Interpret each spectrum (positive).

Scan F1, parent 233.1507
[84.081, 14] C5H10N+ loss of C5H11NO4,[86.097, 100] C5H12N+ loss of C5H9NO4,[102.054, 13] C4H8NO2+ loss of C6H13NO2,[115.049, 16] C4H7N2O2+ loss of C6H14O2,[118.089, 30],[120.066, 22] C4H10NO3+ loss of C6H11NO,[133.103, 8],[147.085, 8],[173.085, 9],[187.111, 11],[188.093, 10] C8H14NO4+ loss of C2H7N,[215.139, 25] C10H19N2O3+ loss of H2O,[216.139, 12],[233.152, 90] C10H21N2O4+ (precursor)
Best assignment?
Tentative composition C10H21N2O4+. Likely class: Carboxylic acids and derivatives. (p = 0.60). tR 45 s.

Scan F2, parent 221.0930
[76.022, 8],[84.042, 8],[84.080, 14] C5H10N+ loss of C6H3NO3,[129.105, 11],[130.067, 20] C9H8N+ loss of C2H5NO3,[131.089, 8],[132.046, 9] C8H6NO+ loss of C3H7NO2,[157.075, 18] C10H9N2+ loss of CH2O2 + H2O,[158.061, 43] C10H8NO+ loss of CH5NO2,[159.096, 10],[174.134, 12],[175.090, 59],[203.081, 100] C11H11N2O2+ loss of H2O,[221.093, 60] C11H13N2O3+ (precursor)
Identity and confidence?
Tentative composition C11H13N2O3+. (p = 0.58). tR 45 s.

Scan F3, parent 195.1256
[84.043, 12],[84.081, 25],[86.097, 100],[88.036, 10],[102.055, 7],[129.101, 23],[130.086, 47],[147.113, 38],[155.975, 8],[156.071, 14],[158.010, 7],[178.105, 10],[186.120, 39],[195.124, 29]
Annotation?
Small ions: 86.097 C5H12N+, 84.081 C5H10N+. Often a marker: 86.097 (leucine or isoleucine immonium), 84.081 (lysine or pipecolate immonium); isomers are possible. tR 45 s.

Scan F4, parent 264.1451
[86.095, 27],[120.079, 17],[132.055, 10],[132.101, 100] C6H14NO2+ loss of C5H8O4,[133.037, 9],[136.073, 13],[147.118, 11],[171.076, 16],[182.116, 11] C10H16NO2+ loss of CH6O4,[200.129, 11] C10H18NO3+ loss of CH2O2 + H2O,[201.135, 15],[228.124, 12] C11H18NO4+ loss of 2 H2O,[246.134, 49] C11H20NO5+ loss of H2O,[264.146, 38] C11H22NO6+ (precursor)
What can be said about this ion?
Tentative composition C11H22NO6+. A better scan would help confirm this. (p = 0.89). tR 45 s.

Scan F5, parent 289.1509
[100.074, 15],[130.051, 22] C5H8NO3+ loss of C6H13N3O2,[143.116, 29],[158.084, 14],[159.029, 13],[171.113, 25] C8H15N2O2+ loss of C3H6N2O3,[175.101, 15],[177.087, 17] C6H13N2O4+ loss of C5H8N2O,[185.126, 25],[229.119, 12] C10H17N2O4+ loss of CH4N2O,[230.106, 14],[231.108, 13] C8H15N4O4+ loss of C3H6O,[272.168, 19],[289.150, 100] C11H21N4O5+ (precursor)
What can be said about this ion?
C11H21N4O5+; most likely C11H20N4O5 as [M+H]+. No structure assigned. Likely class: Carboxylic acids and derivatives. A better scan would help confirm this. (p = 0.90). tR 47 s.

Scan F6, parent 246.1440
[84.082, 40] C5H10N+ loss of C5H10N2O4,[86.096, 34] C5H12N+ loss of C5H8N2O4,[101.072, 37] C4H9N2O+ loss of C6H11NO3,[118.086, 100] C5H12NO2+ loss of C5H8N2O2,[129.103, 39] C6H13N2O+ loss of C4H7NO3,[136.078, 32],[147.112, 45] C6H15N2O2+ loss of C4H5NO2,[198.039, 19],[201.125, 27] C9H17N2O3+ loss of CH3NO,[204.130, 27],[228.133, 24] C10H18N3O3+ loss of H2O,[229.114, 24],[230.032, 24],[246.147, 87] C10H20N3O4+ (precursor)
What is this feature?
Tentative composition C10H20N3O4+. Likely class: Carboxylic acids and derivatives. (p = 0.63). tR 47 s.
Candidates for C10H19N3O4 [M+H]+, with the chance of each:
  Gly-Ala-Val, CC(NC(=O)CN)C(=O)NC(C(=O)O)C(C)C, p=0.15
  Ala-Gly-Val, CC(N)C(=O)NCC(=O)NC(C(=O)O)C(C)C, p=0.05
  not listed, p=0.80

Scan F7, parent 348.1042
[85.028, 4] C4H5O2+,[113.025, 3] C5H5O3+,[126.078, 9],[128.046, 22] C4H6N3O2+,[131.033, 2],[137.071, 1],[141.018, 7] C6H5O4+,[154.061, 2],[159.029, 3] C6H7O5+ loss of C6H11N3O4,[172.072, 63] C6H10N3O3+ loss of C6H8O6,[173.074, 5],[182.083, 2],[243.134, 2],[348.103, 100] C12H18N3O9+ (precursor)
What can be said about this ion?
[M+H]+ of C12H17N3O9; a weak lead is Cc1ncc([N+](=O)[O-])n1CCOC1OC(C(=O)O)C(O)C(O)C1O or something close to it. Likely class: Organooxygen compounds. (p = 0.52). tR 47 s.
Candidates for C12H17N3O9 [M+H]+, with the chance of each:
  Cc1ncc([N+](=O)[O-])n1CCOC1OC(C(=O)O)C(O)C(O)C1O, p=0.44
  not listed, p=0.56

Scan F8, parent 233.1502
[86.096, 98] C5H12N+ loss of C5H9NO4,[87.058, 6],[118.086, 11] C5H12NO2+ loss of C5H9NO2,[120.083, 5],[127.134, 5],[129.099, 10],[130.084, 7],[132.099, 7],[147.110, 5],[159.110, 5],[187.143, 12] C9H19N2O2+ loss of CH2O2,[209.038, 6],[215.143, 11],[233.149, 100] C10H21N2O4+ (precursor)
Annotation?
C10H21N2O4+; most likely C10H20N2O4 as [M+H]+. No structure assigned. Likely class: Carboxylic acids and derivatives. (p = 0.84). tR 47 s.

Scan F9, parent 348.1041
[85.028, 3] C4H5O2+,[86.096, 2],[113.024, 5] C5H5O3+,[123.009, 2],[126.079, 7],[128.046, 23] C4H6N3O2+,[131.033, 2],[137.071, 2],[141.018, 7] C6H5O4+,[154.063, 2],[172.072, 64] C6H10N3O3+ loss of C6H8O6,[173.074, 4],[329.182, 4],[348.104, 100] C12H18N3O9+ (precursor)
Best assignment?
[M+H]+ of C12H17N3O9; a weak lead is Cc1ncc([N+](=O)[O-])n1CCOC1OC(C(=O)O)C(O)C(O)C1O or something close to it. Likely class: Organooxygen compounds. (p = 0.52). tR 48 s.
Candidates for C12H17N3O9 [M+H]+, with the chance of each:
  Cc1ncc([N+](=O)[O-])n1CCOC1OC(C(=O)O)C(O)C(O)C1O, p=0.44
  not listed, p=0.56

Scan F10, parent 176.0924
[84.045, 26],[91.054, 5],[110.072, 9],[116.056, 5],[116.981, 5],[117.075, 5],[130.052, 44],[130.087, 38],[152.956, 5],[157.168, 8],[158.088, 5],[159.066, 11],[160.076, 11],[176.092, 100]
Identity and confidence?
C7H14NO4+; most likely C7H13NO4 as [M+H]+. No structure assigned. tR 49 s.

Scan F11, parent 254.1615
[120.081, 29] C8H10N+ loss of C3H10N4O2,[123.116, 4],[125.072, 5] C6H9N2O+ loss of C5H11N3O,[127.085, 4],[130.086, 8] C6H12NO2+ loss of C5H8N4,[136.076, 12] C8H10NO+ loss of C3H10N4O,[137.046, 12] C5H5N4O+ loss of C6H15NO,[166.137, 5],[167.119, 7] C9H15N2O+ loss of C2H5N3O,[175.116, 5],[195.113, 82] C10H15N2O2+ loss of CH5N3,[196.117, 9],[209.988, 5],[254.162, 100] C11H20N5O2+ (precursor)
What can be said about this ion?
[M+H]+ of C11H19N5O2; a weak lead is Verpacamide A, NC(N)=NCCCC1NC(=O)C2CCCN2C1=O or something close to it. A better scan would help confirm this. (p = 0.53). tR 49 s.
Candidates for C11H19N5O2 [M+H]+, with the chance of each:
  Verpacamide A, NC(N)=NCCCC1NC(=O)C2CCCN2C1=O, p=0.53
  not listed, p=0.47

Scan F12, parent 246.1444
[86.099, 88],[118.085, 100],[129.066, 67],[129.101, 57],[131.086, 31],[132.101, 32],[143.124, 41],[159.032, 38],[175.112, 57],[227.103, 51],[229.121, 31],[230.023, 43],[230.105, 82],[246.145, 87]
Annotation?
Ion formula C10H20N3O4+; adduct and structure open. A better scan would help confirm this. tR 49 s.

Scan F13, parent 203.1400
[84.081, 5] C5H10N+ loss of C4H9NO3,[86.096, 76] C5H12N+ loss of C4H7NO3,[90.054, 4] C3H8NO2+ loss of C6H11NO,[130.089, 5],[132.102, 43] C6H14NO2+ loss of C3H5NO,[133.109, 5],[157.133, 22] C8H17N2O+ loss of CH2O2,[158.020, 5],[158.120, 4],[172.122, 5],[175.120, 5],[185.133, 8],[194.124, 4],[203.140, 100] C9H19N2O3+ (precursor)
What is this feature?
C9H19N2O3+; most likely C9H18N2O3 as [M+H]+. No structure assigned. (p = 0.89). tR 50 s.
Candidates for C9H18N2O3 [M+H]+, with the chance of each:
  Ala-Ile, CCC(C)C(NC(=O)C(C)N)C(=O)O, p=0.18
  Ala-Leu, CC(C)CC(NC(=O)C(C)N)C(=O)O, p=0.11
  H-Beta-Ala-Leu-OH, CC(C)CC(NC(=O)CCN)C(=O)O, p=0.06
  not listed, p=0.65

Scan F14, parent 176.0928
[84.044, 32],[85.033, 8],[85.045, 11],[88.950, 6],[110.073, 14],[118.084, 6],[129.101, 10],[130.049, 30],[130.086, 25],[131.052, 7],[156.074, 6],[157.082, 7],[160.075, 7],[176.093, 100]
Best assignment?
C7H14NO4+; most likely C7H13NO4 as [M+H]+. No structure assigned. tR 50 s.

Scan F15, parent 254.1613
[86.093, 3],[120.081, 19] C8H10N+ loss of C3H10N4O2,[123.066, 3] C5H7N4+ loss of C6H13NO2,[132.104, 3],[136.084, 3],[137.045, 6] C5H5N4O+ loss of C6H15NO,[167.119, 8] C9H15N2O+ loss of C2H5N3O,[182.083, 4],[194.129, 6] C10H16N3O+ loss of CH4N2O,[195.087, 3] C8H11N4O2+ loss of C3H9N,[195.113, 72] C10H15N2O2+ loss of CH5N3,[196.116, 14],[209.099, 4],[254.161, 100] C11H20N5O2+ (precursor)
What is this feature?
[M+H]+ of C11H19N5O2; a weak lead is Verpacamide A, NC(N)=NCCCC1NC(=O)C2CCCN2C1=O or something close to it. Likely class: Carboxylic acids and derivatives. A better scan would help confirm this. (p = 0.62). tR 50 s.
Candidates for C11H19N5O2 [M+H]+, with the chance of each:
  Verpacamide A, NC(N)=NCCCC1NC(=O)C2CCCN2C1=O, p=0.62
  not listed, p=0.38

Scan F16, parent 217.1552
[84.082, 5] C5H10N+ loss of C5H11NO3,[85.028, 37] C4H5O2+ loss of C6H16N2O,[86.097, 12] C5H12N+ loss of C5H9NO3,[112.083, 5],[118.085, 5],[129.102, 9] C6H13N2O+ loss of C4H8O2,[147.113, 5] C6H15N2O2+ loss of C4H6O,[159.066, 10],[170.077, 6],[173.129, 10] C8H17N2O2+ loss of C2H4O,[200.126, 6],[201.125, 6] C9H17N2O3+ loss of CH4,[206.064, 6],[217.155, 100] C10H21N2O3+ (precursor)
Best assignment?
Tentative composition C10H21N2O3+. (p = 0.60). tR 51 s.

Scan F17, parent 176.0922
[84.045, 36] C4H6NO+ loss of C3H8O3,[86.989, 5],[110.069, 6],[118.086, 6] C5H12NO2+ loss of C2H2O2,[129.102, 11],[130.050, 39] C5H8NO3+ loss of C2H6O,[130.086, 50] C6H12NO2+ loss of CH2O2,[131.089, 7],[139.036, 6],[158.082, 6] C7H12NO3+ loss of H2O,[159.972, 6],[160.078, 14],[174.124, 6],[176.091, 100] C7H14NO4+ (precursor)
Annotation?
C7H14NO4+; most likely C7H13NO4 as [M+H]+. No structure assigned. Likely class: Carboxylic acids and derivatives. A better scan would help confirm this. (p = 0.84). tR 51 s.
Candidates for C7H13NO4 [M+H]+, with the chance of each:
  Poly(gamma-ethyl L-glutamate), CCOC(=O)CCC(N)C(=O)O, p=0.30
  dimethyl 2-aminopentanedioate, COC(=O)CCC(N)C(=O)OC, p=0.06
  not listed, p=0.64

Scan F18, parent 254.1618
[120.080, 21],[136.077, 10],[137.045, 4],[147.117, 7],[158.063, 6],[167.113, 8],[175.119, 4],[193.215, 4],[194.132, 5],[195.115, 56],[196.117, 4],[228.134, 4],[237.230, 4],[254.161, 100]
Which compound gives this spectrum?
Ion formula C11H20N5O2+; adduct and structure open. A better scan would help confirm this. tR 51 s.

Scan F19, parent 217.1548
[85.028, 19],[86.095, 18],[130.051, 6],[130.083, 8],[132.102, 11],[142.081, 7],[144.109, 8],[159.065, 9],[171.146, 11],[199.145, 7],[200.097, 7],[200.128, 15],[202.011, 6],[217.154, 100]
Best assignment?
C10H21N2O3+; most likely C10H20N2O3 as [M+H]+. No structure assigned. tR 52 s.

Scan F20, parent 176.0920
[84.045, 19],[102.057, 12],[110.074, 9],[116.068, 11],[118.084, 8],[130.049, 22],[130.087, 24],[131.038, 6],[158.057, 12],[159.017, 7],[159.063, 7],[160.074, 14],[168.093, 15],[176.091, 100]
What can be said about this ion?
C7H14NO4+; most likely C7H13NO4 as [M+H]+. No structure assigned. tR 52 s.

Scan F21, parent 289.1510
[87.054, 8] C3H7N2O+,[116.071, 20] C5H10NO2+ loss of C6H11N3O3,[118.085, 9],[130.052, 19],[132.099, 12],[143.116, 12],[160.110, 19],[171.113, 16] C8H15N2O2+ loss of C3H6N2O3,[173.127, 13],[210.037, 11],[230.102, 45] C10H16NO5+ loss of CH5N3,[231.106, 10],[272.123, 17] C11H18N3O5+ loss of NH3,[289.150, 100] C11H21N4O5+ (precursor)
Identity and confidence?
C11H21N4O5+; most likely C11H20N4O5 as [M+H]+. No structure assigned. Likely class: Carboxylic acids and derivatives. A better scan would help confirm this. (p = 0.91). tR 52 s.

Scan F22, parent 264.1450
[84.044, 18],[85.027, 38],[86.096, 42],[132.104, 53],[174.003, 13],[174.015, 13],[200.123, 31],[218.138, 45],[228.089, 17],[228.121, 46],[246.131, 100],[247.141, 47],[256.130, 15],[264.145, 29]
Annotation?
Tentative composition C11H22NO6+. tR 52 s.

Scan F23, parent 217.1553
[84.080, 13] C5H10N+ loss of C5H11NO3,[85.029, 44] C4H5O2+ loss of C6H16N2O,[113.059, 7] C6H9O2+ loss of C4H12N2O,[116.069, 7],[118.088, 21],[130.088, 8],[144.104, 8],[147.112, 9] C6H15N2O2+ loss of C4H6O,[148.116, 6],[159.066, 5],[171.150, 6] C9H19N2O+ loss of CH2O2,[173.130, 18] C8H17N2O2+ loss of C2H4O,[200.140, 9],[217.155, 100] C10H21N2O3+ (precursor)
Identity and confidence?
Tentative composition C10H21N2O3+. (p = 0.63). tR 53 s.

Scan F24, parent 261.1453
[84.044, 33] C4H6NO+ loss of C7H15NO4,[84.082, 52] C5H10N+ loss of C6H11NO5,[85.029, 75] C4H5O2+ loss of C7H16N2O3,[86.097, 100] C5H12N+ loss of C6H9NO5,[113.073, 32],[129.103, 61] C6H13N2O+ loss of C5H8O4,[130.052, 24],[145.049, 31] C6H9O4+ loss of C5H12N2O,[147.079, 26],[147.114, 36] C6H15N2O2+ loss of C5H6O3,[148.061, 53] C5H10NO4+ loss of C6H11NO,[242.151, 45],[243.135, 75] C11H19N2O4+ loss of H2O,[261.144, 90] C11H21N2O5+ (precursor)
Annotation?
C11H21N2O5+; most likely C11H20N2O5 as [M+H]+. No structure assigned. Likely class: Carboxylic acids and derivatives. (p = 0.75). tR 53 s.

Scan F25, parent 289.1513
[85.028, 11] C4H5O2+,[86.099, 22],[116.071, 16] C5H10NO2+ loss of C6H11N3O3,[157.100, 10],[157.134, 13] C8H17N2O+ loss of C3H4N2O4,[160.109, 21] C6H14N3O2+ loss of C5H7NO3,[170.108, 9],[171.108, 10],[173.130, 22] C8H17N2O2+ loss of C3H4N2O3,[175.116, 13],[184.097, 16] C9H14NO3+ loss of C2H7N3O2,[185.127, 11],[230.103, 35] C10H16NO5+ loss of CH5N3,[289.151, 100] C11H21N4O5+ (precursor)
Best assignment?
C11H21N4O5+; most likely C11H20N4O5 as [M+H]+. No structure assigned. A better scan would help confirm this. (p = 0.89). tR 53 s.

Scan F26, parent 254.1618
[120.080, 13] C8H10N+ loss of C3H10N4O2,[121.086, 4],[125.072, 6] C6H9N2O+ loss of C5H11N3O,[133.035, 5],[136.077, 12] C8H10NO+ loss of C3H10N4O,[137.076, 5],[156.083, 4],[167.120, 6],[185.105, 4],[194.128, 10] C10H16N3O+ loss of CH4N2O,[195.113, 100] C10H15N2O2+ loss of CH5N3,[212.062, 5],[237.135, 5] C11H17N4O2+ loss of NH3,[254.160, 98] C11H20N5O2+ (precursor)
Which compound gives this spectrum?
[M+H]+ of C11H19N5O2; a weak lead is Verpacamide A, NC(N)=NCCCC1NC(=O)C2CCCN2C1=O or something close to it. A better scan would help confirm this. (p = 0.64). tR 54 s.
Candidates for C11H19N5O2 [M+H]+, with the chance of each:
  Verpacamide A, NC(N)=NCCCC1NC(=O)C2CCCN2C1=O, p=0.64
  not listed, p=0.36

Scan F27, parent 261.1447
[84.045, 32] C4H6NO+ loss of C7H15NO4,[84.082, 23] C5H10N+ loss of C6H11NO5,[85.028, 62] C4H5O2+ loss of C7H16N2O3,[86.096, 100] C5H12N+ loss of C6H9NO5,[129.104, 17],[147.078, 21],[147.112, 30],[148.060, 47] C5H10NO4+ loss of C6H11NO,[242.147, 53],[243.138, 37],[243.153, 33],[244.130, 20],[246.135, 28],[261.144, 77] C11H21N2O5+ (precursor)
What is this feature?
Tentative composition C11H21N2O5+. Likely class: Carboxylic acids and derivatives. (p = 0.86). tR 54 s.

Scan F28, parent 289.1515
[86.097, 27] C5H12N+,[100.073, 20],[110.063, 8],[116.070, 19] C5H10NO2+ loss of C6H11N3O3,[143.120, 7],[159.077, 9] C6H11N2O3+ loss of C5H10N2O2,[160.109, 7] C6H14N3O2+ loss of C5H7NO3,[171.111, 10],[173.129, 16] C8H17N2O2+ loss of C3H4N2O3,[185.132, 17],[187.112, 9],[230.100, 18],[264.075, 8],[289.153, 100] C11H21N4O5+ (precursor)
Which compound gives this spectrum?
C11H21N4O5+; most likely C11H20N4O5 as [M+H]+. No structure assigned. A better scan would help confirm this. (p = 0.86). tR 54 s.

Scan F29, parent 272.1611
[91.051, 8] C2H7N2O2+ loss of C10H15NO2,[97.028, 9] C5H5O2+ loss of C7H17N3O2,[101.072, 11] C4H9N2O+ loss of C8H13NO3,[116.066, 11],[127.088, 20],[136.073, 9],[137.048, 10],[139.052, 26] C6H7N2O2+ loss of C6H15NO2,[158.092, 9] C6H12N3O2+ loss of C6H10O2,[173.093, 42] C7H13N2O3+ loss of C5H9NO,[214.151, 9],[255.134, 32] C12H19N2O4+ loss of NH3,[262.139, 10],[272.160, 100] C12H22N3O4+ (precursor)
Which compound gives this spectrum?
Tentative composition C12H22N3O4+. A better scan would help confirm this. (p = 0.64). tR 54 s.

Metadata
Organism or sample type: Mus musculus
Mass spectrometer: maXis
Genotype: Iga knockout
Health: NASH, obesity, HCC, no IgA, ABX
Treatment: high-fat diet
Extract: ethanol-water (9:1)
Time: 11 months
Strain: C57Bl/6
Antibiotics: ampicillin, vancomycin, neomycin, metronidazole
Material: feces
Method: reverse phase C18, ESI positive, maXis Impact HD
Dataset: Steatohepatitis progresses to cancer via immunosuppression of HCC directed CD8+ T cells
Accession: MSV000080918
